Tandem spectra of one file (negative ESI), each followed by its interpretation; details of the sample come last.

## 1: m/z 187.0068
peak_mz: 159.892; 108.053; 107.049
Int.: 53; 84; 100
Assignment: The ion is C7H7O4S-. This scan alone may not settle the call. Some main peaks are unassigned, so the spectrum may be mixed. Retention 15.0 min. CE 15.

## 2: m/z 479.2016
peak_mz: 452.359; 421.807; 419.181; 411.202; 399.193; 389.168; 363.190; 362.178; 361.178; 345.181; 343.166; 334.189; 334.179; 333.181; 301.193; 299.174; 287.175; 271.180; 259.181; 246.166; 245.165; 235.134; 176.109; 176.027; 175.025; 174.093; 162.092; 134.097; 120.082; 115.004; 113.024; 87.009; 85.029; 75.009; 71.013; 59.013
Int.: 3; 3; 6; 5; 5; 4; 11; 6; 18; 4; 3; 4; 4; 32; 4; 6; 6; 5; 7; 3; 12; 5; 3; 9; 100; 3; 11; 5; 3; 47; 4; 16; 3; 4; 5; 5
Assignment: Candidate ion formulas, none certain: C23H31N2O9-, score 0.10. Retention 6.1 min. CE 15.

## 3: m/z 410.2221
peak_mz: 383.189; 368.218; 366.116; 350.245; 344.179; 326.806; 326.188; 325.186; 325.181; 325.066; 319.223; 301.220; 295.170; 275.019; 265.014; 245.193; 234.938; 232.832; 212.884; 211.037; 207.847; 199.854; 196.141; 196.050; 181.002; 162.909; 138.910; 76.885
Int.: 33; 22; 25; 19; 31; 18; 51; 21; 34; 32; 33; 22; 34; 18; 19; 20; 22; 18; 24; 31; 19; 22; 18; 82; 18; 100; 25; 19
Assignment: Best ion formula, uncertain: C21H33ClN3O3-. Another ion of the same compound would help confirm this. Some main peaks are unassigned, so the spectrum may be mixed. Retention 7.8 min. CE 15.

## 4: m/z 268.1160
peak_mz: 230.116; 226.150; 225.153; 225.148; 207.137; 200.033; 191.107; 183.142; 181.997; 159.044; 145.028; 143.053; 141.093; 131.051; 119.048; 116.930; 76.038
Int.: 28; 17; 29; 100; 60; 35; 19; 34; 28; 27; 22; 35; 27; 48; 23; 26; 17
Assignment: Best ion formula, uncertain: C11H19NNaO5-. Another ion of the same compound would help confirm this. Some main peaks are unassigned, so the spectrum may be mixed. Retention 6.5 min. CE 15.

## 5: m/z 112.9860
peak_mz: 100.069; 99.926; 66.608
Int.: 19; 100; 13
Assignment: Likely inorganic or metal-containing ion. The spectrum may be mixed. Retention 7.5 min. CE 15.

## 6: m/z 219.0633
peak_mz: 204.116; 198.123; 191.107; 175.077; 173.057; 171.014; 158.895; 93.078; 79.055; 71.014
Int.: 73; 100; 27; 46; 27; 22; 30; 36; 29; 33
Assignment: Neutral losses: CH2O2 to 173.057. Retention 5.1 min. CE 15.

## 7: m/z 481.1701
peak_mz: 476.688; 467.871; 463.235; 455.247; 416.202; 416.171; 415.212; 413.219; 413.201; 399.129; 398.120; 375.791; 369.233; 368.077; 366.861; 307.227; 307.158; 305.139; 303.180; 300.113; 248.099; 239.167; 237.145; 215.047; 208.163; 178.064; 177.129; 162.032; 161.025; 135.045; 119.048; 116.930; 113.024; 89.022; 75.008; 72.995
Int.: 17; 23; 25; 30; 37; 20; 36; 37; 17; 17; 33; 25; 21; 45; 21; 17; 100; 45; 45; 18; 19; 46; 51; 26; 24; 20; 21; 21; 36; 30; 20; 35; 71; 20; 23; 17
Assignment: Best ion formula, uncertain: C23H29O11-. Retention 6.7 min. CE 15.

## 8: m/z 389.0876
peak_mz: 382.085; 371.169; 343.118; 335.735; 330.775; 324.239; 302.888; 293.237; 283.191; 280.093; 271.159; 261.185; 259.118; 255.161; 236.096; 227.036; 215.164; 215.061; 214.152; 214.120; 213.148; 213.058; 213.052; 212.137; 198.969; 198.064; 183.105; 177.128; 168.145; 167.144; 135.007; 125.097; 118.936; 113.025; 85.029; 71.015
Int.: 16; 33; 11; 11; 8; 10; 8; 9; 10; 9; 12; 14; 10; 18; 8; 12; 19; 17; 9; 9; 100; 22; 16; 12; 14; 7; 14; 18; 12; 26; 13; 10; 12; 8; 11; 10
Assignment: Best ion formula, uncertain: C16H21O9S-. Another ion of the same compound would help confirm this. Retention 6.3 min. CE 15.

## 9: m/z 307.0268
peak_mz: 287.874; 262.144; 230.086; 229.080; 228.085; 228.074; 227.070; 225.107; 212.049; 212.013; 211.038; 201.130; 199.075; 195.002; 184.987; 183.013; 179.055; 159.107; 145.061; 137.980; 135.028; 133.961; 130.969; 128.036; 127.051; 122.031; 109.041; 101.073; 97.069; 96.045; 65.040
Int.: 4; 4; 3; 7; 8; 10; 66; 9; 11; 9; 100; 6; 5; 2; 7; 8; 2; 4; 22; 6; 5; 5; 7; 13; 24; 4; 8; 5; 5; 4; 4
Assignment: Best ion formula, uncertain: C14H11O6S-. Retention 6.4 min. CE 15.

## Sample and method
MS platform: Waters SYNAPT G2-S
